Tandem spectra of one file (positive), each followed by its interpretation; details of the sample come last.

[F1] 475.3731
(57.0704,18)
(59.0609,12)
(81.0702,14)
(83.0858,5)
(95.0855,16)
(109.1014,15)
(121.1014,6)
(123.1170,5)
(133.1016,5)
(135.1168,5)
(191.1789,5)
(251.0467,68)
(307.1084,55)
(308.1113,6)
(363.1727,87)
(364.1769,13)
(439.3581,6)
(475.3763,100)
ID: Fragments with one fitting formula: 109.1014 C8H13+, 95.0855 C7H11+, 81.0702 C6H9+, 59.0609 C2H7N2+, 57.0704 C4H9+. RT = 5.7 min

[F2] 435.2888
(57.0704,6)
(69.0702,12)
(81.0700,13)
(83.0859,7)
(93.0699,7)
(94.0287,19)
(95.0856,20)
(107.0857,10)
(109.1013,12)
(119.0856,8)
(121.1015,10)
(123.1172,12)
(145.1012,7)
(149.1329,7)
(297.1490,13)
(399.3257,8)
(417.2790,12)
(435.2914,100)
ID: Precursor loses H2O to 417.2790. Ion formula probably C29H39O3+. Estimated probability 0.59. RT = 5.1 min

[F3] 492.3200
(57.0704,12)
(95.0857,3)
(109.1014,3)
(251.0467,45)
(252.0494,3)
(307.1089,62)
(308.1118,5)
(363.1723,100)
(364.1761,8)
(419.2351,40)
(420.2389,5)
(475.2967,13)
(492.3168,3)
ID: Fragments: 363.1723 C20H28O4P+, 307.1089 C16H20O4P+, 251.0467 C12H12O4P+. Tentatively bis(2,4-ditert-butylphenyl) hydrogen phosphate, CC(C)(C)c1ccc(OP(=O)(O)Oc2ccc(C(C)(C)C)cc2C(C)(C)C)c(C(C)(C)C)c1 (C28H43O4P, [M+NH4]+). Likely class: Organic phosphoric acids and derivatives. Estimated probability 0.64. RT = 5.4 min.
Ranked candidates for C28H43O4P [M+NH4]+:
- bis(2,4-ditert-butylphenyl) hydrogen phosphate, CC(C)(C)c1ccc(OP(=O)(O)Oc2ccc(C(C)(C)C)cc2C(C)(C)C)c(C(C)(C)C)c1: 0.64
- bis(2,6-ditert-butylphenyl) hydrogen phosphate, CC(C)(C)c1cccc(C(C)(C)C)c1OP(=O)(O)Oc1c(C(C)(C)C)cccc1C(C)(C)C: 0.04
- bis(3,5-ditert-butylphenyl) hydrogen phosphate, CC(C)(C)c1cc(OP(=O)(O)Oc2cc(C(C)(C)C)cc(C(C)(C)C)c2)cc(C(C)(C)C)c1: 0.03
- other: 0.29

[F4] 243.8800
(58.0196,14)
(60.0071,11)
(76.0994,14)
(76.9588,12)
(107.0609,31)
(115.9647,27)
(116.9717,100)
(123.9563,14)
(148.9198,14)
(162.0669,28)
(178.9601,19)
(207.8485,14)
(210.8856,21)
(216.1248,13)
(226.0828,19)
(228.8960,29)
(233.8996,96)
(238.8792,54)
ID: Reads as inorganic or metal-containing ion. Estimated probability 0.80. RT = 6.8 min

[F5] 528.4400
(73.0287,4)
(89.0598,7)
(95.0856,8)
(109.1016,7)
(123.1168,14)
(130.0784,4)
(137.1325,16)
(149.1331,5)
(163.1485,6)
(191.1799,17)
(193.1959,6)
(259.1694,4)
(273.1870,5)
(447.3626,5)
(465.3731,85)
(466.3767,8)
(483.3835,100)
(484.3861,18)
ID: Precursor loses C2H7N to 483.3835. Fragments with one fitting formula: 137.1325 C10H17+, 123.1168 C9H15+, 109.1016 C8H13+, 95.0856 C7H11+, 89.0598 C4H9O2+. Tentative formulas, best first: C34H58NO3+, score 0.63. Top candidate: [M+H]+ of C34H57NO3. RT = 6.0 min

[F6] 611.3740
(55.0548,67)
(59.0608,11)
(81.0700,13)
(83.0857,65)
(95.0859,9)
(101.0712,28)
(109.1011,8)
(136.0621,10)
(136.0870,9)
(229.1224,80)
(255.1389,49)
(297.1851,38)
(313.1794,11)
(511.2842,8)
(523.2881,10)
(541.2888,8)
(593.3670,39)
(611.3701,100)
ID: Precursor loses H2O to 593.3670. Fragments with one fitting formula: 101.0712 C4H9N2O+, 83.0857 C6H11+, 81.0700 C6H9+, 59.0608 C2H7N2+, 55.0548 C4H7+. Tentative formulas, best first: C28H55N2O12+, score 0.38. RT = 5.5 min

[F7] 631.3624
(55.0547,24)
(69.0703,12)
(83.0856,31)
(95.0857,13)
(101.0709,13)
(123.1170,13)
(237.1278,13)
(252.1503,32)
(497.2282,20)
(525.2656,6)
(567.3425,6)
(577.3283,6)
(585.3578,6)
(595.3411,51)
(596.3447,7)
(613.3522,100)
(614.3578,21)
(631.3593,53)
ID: Precursor loses H2O to 613.3522, 2 H2O to 595.3411. Fragments with one fitting formula: 123.1170 C9H15+, 101.0709 C4H9N2O+, 95.0857 C7H11+, 83.0856 C6H11+, 55.0547 C4H7+. RT = 5.2 min

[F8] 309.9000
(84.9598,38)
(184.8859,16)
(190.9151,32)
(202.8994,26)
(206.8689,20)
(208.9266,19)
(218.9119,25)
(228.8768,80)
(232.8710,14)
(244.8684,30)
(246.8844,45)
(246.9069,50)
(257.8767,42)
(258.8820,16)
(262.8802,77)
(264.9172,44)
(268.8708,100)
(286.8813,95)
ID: Reads as inorganic or metal-containing ion. Estimated probability 0.80. RT = 8.3 min

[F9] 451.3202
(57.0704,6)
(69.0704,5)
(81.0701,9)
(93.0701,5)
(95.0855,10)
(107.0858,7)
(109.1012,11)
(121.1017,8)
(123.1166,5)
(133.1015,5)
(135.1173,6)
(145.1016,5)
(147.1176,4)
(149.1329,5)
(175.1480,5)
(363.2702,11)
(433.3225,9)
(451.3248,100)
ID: Tentative formulas, best first: C30H43O3+, score 0.68. Under C30H43O3+: peaks explained: 363.2702 C26H35O+, 109.1012 C8H13+, 95.0855 C7H11+. RT = 5.2 min

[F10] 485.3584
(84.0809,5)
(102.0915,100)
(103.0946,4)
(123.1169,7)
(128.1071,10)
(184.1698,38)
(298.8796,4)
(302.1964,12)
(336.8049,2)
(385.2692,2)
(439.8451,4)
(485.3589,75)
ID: Likely CC1(C)CC(OC(=O)CCC(=O)OC2CC(C)(C)N(CCO)C(C)(C)C2)CC(C)(C)N1CCO (C26H48N2O6, [M+H]+). Likely class: Piperidines. Estimated probability 0.71. RT = 8.3 min.
Ranked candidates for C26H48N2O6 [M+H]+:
- CC1(C)CC(OC(=O)CCC(=O)OC2CC(C)(C)N(CCO)C(C)(C)C2)CC(C)(C)N1CCO: 0.71
- CCON1C(C)(C)CC(OC(=O)CCC(=O)OC2CC(C)(C)N(OCC)C(C)(C)C2)CC1(C)C: 0.04
- other: 0.25

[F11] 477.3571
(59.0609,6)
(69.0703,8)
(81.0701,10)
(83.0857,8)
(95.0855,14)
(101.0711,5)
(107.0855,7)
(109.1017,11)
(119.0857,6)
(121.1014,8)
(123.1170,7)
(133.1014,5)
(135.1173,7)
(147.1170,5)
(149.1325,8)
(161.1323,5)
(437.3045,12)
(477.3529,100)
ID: Fragments with one fitting formula: 149.1325 C11H17+, 121.1014 C9H13+, 109.1017 C8H13+, 95.0855 C7H11+, 81.0701 C6H9+. RT = 5.3 min

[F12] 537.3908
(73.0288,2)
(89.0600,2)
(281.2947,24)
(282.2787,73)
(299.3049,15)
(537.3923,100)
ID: Composition C33H54NaO4+; not identified further. This ion alone may not settle the call. Some main peaks are unassigned, so the spectrum may be mixed. RT = 5.9 min

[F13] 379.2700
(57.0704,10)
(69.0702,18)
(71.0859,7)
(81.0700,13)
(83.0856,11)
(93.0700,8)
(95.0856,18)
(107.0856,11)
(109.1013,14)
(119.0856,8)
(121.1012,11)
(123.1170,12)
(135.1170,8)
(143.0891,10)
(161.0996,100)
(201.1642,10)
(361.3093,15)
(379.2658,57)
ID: Fragments with one fitting formula: 123.1170 C9H15+, 109.1013 C8H13+, 95.0856 C7H11+, 81.0700 C6H9+, 69.0702 C5H9+. Tentative formulas, best first: C20H43O2S2+, score 0.20. RT = 5.3 min

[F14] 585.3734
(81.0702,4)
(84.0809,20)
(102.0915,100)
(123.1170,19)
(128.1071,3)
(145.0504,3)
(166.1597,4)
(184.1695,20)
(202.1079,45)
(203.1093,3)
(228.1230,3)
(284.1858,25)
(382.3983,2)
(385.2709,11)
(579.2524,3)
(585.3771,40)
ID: Ion formula probably C30H53N2O9+. Estimated probability 0.69. RT = 8.3 min.
Ranked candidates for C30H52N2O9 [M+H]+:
- CC1(C)CC(OC(=O)CCC(=O)OC2CC(C)(C)N(CCOC(=O)CCC(=O)O)C(C)(C)C2)CC(C)(C)N1CCO (in silico): 0.10
- other: 0.90

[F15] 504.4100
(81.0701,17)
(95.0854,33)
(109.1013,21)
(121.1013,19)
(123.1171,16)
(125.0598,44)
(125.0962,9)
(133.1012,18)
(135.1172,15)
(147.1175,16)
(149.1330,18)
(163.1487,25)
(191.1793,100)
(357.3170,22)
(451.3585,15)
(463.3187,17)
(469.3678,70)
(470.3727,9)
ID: Fragments with one fitting formula: 163.1487 C12H19+, 133.1012 C10H13+, 121.1013 C9H13+, 109.1013 C8H13+, 95.0854 C7H11+. RT = 5.8 min

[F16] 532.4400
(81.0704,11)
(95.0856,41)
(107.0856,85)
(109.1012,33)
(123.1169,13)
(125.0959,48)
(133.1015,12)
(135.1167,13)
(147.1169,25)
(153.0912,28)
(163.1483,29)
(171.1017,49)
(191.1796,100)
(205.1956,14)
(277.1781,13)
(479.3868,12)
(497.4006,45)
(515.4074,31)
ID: Fragments with one fitting formula: 163.1483 C12H19+, 147.1169 C11H15+, 109.1012 C8H13+, 107.0856 C8H11+, 95.0856 C7H11+. Tentative formulas, best first: C30H62NO4S+, score 0.64. Top candidate: [M+H]+ of C30H61NO4S. RT = 5.9 min

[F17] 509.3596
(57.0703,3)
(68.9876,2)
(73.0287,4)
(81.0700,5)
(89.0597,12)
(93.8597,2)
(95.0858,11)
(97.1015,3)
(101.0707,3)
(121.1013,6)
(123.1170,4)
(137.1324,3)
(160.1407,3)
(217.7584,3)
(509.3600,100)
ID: Fragments with one fitting formula: 123.1170 C9H15+, 121.1013 C9H13+, 95.0858 C7H11+, 89.0597 C4H9O2+, 81.0700 C6H9+. Commonly read as 89.0597 (polyethylene glycol unit), though other structures fit. Tentative formulas, best first: C28H49N2O6+, score 0.11. RT = 5.8 min

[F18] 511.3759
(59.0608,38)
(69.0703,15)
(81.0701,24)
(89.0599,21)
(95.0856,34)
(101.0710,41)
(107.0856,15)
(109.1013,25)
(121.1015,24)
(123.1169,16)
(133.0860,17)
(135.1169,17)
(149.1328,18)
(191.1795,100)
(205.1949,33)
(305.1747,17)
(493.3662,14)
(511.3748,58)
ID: Precursor loses H2O to 493.3662. Fragments with one fitting formula: 109.1013 C8H13+, 101.0710 C4H9N2O+, 95.0856 C7H11+, 81.0701 C6H9+, 59.0608 C2H7N2+. Tentative formulas, best first: C28H51N2O6+, score 0.42. RT = 5.5 min

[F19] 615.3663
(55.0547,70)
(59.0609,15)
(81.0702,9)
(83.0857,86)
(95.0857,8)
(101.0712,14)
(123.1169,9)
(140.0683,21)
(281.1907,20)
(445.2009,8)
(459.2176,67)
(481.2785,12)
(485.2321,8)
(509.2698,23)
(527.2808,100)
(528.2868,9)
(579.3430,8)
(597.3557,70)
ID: Precursor loses H2O to 597.3557. Fragments with one fitting formula: 123.1169 C9H15+, 101.0712 C4H9N2O+, 83.0857 C6H11+, 59.0609 C2H7N2+, 55.0547 C4H7+. RT = 5.5 min

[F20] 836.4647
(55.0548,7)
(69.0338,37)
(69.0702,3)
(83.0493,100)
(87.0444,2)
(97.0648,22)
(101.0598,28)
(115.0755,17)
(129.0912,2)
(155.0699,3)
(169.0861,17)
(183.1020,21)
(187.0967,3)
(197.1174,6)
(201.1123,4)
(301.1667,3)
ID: Fragments with one fitting formula: 69.0338 C4H5O+, 55.0548 C4H7+. RT = 5.1 min

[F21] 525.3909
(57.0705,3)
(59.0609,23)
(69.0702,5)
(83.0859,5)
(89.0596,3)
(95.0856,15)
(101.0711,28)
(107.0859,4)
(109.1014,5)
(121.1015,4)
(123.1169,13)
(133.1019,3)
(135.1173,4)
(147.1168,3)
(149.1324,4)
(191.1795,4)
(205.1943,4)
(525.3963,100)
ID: Fragments with one fitting formula: 123.1169 C9H15+, 109.1014 C8H13+, 101.0711 C4H9N2O+, 95.0856 C7H11+, 59.0609 C2H7N2+. Tentative formulas, best first: C29H53N2O6+, score 0.14. RT = 5.6 min

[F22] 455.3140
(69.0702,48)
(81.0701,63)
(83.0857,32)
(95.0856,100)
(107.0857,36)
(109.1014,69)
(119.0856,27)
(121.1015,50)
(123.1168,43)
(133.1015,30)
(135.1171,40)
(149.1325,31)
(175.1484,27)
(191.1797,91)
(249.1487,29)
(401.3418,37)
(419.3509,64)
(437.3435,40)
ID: Fragments with one fitting formula: 121.1015 C9H13+, 109.1014 C8H13+, 95.0856 C7H11+, 81.0701 C6H9+, 69.0702 C5H9+. Tentative formulas, best first: C29H43O4+, score 0.17. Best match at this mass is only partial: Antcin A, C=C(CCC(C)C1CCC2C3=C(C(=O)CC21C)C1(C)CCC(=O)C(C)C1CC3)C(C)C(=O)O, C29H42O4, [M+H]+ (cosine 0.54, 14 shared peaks). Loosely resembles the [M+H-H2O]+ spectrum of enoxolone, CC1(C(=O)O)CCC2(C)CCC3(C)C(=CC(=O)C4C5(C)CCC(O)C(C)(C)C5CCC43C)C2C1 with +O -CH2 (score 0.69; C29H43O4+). RT = 5.3 min

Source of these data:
Source given for the study: environmental samples
Acquired on: Q Exactive
Preparation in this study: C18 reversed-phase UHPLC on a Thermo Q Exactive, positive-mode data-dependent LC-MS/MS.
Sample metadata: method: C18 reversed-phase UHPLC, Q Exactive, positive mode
Data set: EMP 500 Metabolomics
Keywords: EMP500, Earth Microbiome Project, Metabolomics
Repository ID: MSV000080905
